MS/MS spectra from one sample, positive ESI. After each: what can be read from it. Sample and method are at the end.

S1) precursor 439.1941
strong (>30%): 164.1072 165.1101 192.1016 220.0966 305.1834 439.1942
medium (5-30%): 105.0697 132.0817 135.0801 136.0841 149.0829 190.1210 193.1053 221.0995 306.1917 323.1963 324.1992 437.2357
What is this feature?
Small ions: 132.0817 C9H10N+, 105.0697 C8H9+. Retention 2.8 min.

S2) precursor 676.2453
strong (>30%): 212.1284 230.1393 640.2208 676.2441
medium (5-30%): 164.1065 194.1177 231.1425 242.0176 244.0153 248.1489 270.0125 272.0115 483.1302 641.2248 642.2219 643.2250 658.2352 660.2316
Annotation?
Losses from the precursor: H2O to 658.2352, 2 H2O to 640.2208. Retention 2.8 min.

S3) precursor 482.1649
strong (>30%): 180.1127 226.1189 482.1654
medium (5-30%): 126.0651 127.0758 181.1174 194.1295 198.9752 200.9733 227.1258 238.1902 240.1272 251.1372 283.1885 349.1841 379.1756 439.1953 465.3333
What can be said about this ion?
Small ions: 127.0758 C7H11O2+. Retention 2.9 min.

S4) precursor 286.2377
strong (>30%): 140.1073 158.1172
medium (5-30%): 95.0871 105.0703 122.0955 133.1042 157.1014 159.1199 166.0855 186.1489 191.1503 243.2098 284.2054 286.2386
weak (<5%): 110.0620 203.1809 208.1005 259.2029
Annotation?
C16H32NO3+; most likely C16H31NO3 as [M+H]+. No structure assigned. Estimated probability 0.77. Retention 3.0 min.
Peak assignments: 286.2386: C16H32NO3+ (precursor) | 186.1489: C10H20NO2+ | 158.1172: C8H16NO2+ | 157.1014: C12H13+ | 140.1073: C8H14NO+ | 122.0955: C8H12N+ | 105.0703: C8H9+

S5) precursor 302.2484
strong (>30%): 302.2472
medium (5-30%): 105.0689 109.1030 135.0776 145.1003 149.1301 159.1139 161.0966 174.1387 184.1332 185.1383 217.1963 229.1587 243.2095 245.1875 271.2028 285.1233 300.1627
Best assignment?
Ion formula probably C20H32NO+. Retention 3.0 min.

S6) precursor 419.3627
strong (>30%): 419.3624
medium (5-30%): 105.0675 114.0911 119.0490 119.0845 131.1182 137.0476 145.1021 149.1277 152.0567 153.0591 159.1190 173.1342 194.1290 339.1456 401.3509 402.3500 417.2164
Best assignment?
Losses from the precursor: H2O to 401.3509. Small ions: 149.1277 C6H17N2O2+, 145.1021 C11H13+, 131.1182 C6H15N2O+. Retention 3.0 min.

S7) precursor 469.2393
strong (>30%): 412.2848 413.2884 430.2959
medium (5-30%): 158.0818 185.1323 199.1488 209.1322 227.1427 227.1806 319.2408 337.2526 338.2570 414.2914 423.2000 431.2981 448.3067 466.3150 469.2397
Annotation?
Small ions: 158.0818 C7H12NO3+. Retention 3.0 min.

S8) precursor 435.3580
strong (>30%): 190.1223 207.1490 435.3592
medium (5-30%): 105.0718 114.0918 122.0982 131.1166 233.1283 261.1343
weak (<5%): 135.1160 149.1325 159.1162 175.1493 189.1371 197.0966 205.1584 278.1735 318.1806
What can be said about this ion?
Small ions: 159.1162 C12H15+, 149.1325 C11H17+, 114.0918 C6H12NO+. Retention 3.0 min.

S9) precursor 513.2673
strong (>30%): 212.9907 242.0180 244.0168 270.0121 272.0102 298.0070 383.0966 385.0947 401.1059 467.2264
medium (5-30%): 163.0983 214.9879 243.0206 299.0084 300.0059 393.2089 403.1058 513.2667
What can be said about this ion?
Losses from the precursor: C2H6O to 467.2264. Retention 3.0 min.

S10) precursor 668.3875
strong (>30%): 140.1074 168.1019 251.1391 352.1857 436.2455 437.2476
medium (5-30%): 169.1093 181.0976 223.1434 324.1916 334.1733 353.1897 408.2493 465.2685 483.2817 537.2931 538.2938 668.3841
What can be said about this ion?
Small ions: 140.1074 C8H14NO+. Retention 3.0 min.

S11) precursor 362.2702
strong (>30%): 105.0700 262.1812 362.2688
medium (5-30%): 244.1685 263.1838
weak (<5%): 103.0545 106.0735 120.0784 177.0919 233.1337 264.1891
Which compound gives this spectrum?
Ion formula probably C22H36NO3+. Estimated probability 0.73. Retention 3.1 min.
Peak assignments: 362.2688: C22H36NO3+ (precursor) | 262.1812: C16H24NO2+ | 244.1685: C16H22NO+ | 105.0700: C8H9+

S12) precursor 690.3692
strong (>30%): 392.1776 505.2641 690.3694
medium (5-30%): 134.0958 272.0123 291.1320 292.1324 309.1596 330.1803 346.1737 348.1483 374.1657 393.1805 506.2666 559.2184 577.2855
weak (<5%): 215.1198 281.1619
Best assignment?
Small ions: 134.0958 C9H12N+. Retention 3.1 min.

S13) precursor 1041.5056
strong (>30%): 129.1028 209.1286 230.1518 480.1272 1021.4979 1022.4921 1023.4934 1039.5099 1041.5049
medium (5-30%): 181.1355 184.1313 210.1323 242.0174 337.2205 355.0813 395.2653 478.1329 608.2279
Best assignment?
Losses from the precursor: H2O to 1023.4934, HF to 1021.4979. Small ions: 129.1028 C6H13N2O+. Retention 3.2 min.

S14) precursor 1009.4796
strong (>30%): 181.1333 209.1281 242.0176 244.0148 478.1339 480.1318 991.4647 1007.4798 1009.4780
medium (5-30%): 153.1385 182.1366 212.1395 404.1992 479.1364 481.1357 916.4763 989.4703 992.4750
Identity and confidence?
Losses from the precursor: H2O to 991.4647, HF to 989.4703. Small ions: 153.1385 C9H17N2+. Retention 3.2 min.

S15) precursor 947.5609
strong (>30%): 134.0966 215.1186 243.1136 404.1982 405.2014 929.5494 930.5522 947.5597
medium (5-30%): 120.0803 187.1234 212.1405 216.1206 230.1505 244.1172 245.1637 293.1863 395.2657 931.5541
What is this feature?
Losses from the precursor: H2O to 929.5494. Small ions: 134.0966 C9H12N+, 120.0803 C8H10N+. Retention 3.2 min.

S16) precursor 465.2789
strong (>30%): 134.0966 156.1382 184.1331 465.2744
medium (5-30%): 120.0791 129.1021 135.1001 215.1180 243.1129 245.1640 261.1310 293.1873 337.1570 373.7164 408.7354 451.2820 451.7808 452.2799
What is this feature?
Small ions: 134.0966 C9H12N+. Candidate ion formulas, none certain: C25H41N2O4S+, score 0.11. Retention 3.2 min.

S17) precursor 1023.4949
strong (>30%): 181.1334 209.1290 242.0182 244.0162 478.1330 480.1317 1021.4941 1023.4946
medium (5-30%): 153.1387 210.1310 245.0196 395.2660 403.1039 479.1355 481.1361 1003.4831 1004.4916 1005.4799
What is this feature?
Losses from the precursor: H2O to 1005.4799, HF to 1003.4831. Small ions: 153.1387 C9H17N2+. Retention 3.3 min.

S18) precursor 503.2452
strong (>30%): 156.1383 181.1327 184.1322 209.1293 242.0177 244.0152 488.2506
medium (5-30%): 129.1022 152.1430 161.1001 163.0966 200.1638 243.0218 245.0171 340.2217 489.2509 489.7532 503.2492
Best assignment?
Small ions: 152.1430 C10H18N+. Retention 3.3 min.

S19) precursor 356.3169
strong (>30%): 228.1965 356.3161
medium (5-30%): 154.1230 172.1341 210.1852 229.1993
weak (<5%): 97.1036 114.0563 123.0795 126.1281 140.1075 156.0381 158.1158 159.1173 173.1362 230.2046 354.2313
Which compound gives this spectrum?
C21H42NO3+; most likely C21H41NO3 as [M+H]+. No structure assigned. Estimated probability 0.71. Retention 3.3 min.
Peak assignments: 356.3161: C21H42NO3+ (precursor) | 228.1965: C13H26NO2+ | 210.1852: C13H24NO+ | 172.1341: C9H18NO2+ | 154.1230: C9H16NO+

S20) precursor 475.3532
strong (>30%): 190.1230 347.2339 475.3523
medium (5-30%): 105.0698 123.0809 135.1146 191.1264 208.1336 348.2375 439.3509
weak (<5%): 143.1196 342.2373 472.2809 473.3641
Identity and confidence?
Candidate ion formulas, none certain: C28H47N2O4+, score 0.70. Top candidate: [M+H]+ of C28H46N2O4. If C28H47N2O4+: peaks explained: 347.2339 C20H31N2O3+, 208.1336 C12H18NO2+, 190.1230 C12H16NO+, 123.0809 C8H11O+, 105.0698 C8H9+. Retention 3.3 min.

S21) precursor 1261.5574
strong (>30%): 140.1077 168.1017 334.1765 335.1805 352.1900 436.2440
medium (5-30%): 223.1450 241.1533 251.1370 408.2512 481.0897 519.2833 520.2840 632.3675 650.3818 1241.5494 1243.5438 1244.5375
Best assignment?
Losses from the precursor: H2O to 1243.5438, HF to 1241.5494. Small ions: 140.1077 C8H14NO+. Retention 3.3 min.

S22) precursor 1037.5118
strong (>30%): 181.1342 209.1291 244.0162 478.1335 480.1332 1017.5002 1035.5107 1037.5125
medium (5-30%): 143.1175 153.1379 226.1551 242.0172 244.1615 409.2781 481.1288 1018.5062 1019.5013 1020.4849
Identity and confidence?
Losses from the precursor: NH3 to 1020.4849, H2O to 1019.5013, HF to 1017.5002. Small ions: 153.1379 C9H17N2+. Retention 3.4 min.

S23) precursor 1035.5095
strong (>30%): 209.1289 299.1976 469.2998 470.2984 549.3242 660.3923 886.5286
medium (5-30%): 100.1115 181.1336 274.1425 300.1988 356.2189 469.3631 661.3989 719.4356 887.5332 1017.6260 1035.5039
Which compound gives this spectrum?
Small ions: 100.1115 C6H14N+. Retention 3.5 min.

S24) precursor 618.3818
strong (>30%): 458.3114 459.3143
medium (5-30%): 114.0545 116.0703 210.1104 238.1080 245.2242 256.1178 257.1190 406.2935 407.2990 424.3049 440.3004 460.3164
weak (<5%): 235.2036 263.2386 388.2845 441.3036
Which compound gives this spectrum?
Ion formula probably C38H52NO6+. Estimated probability 0.58. Retention 3.5 min.
Peak assignments: 440.3004: C24H42NO6+ | 424.3049: C24H42NO5+ | 406.2935: C24H40NO4+ | 256.1178: C12H18NO5+ | 238.1080: C12H16NO4+ | 116.0703: C5H10NO2+ | 114.0545: C5H8NO2+
Structure candidates for C38H51NO6 [M+H]+, most likely first: Lolicine B, CC(C)(O)C1CC(O)C2(C=O)C(CCC3(C)C2CCC2Cc4c([nH]c5ccc6c(c45)CC4C(C6=O)C(C)(C)OC4(C)C)C23C)O1, p=0.38 | something else, p=0.62

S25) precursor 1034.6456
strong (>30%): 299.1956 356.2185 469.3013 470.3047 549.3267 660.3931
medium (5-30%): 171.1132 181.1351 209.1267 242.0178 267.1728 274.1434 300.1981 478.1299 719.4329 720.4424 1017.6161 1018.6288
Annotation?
Losses from the precursor: NH3 to 1017.6161. Retention 3.5 min.

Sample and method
Species: Cyanobacteria
Mass spectrometer: maXis
Study design: A library of fractions from cyanobacterial collections was profiled by LC-MS/MS for natural product discovery on plates 32, 33 and 34. Runs are fractions of different collections plus solvent blanks; no experimental groups are compared.
Dataset: Cyanobacteria Plate 32 33 34
MassIVE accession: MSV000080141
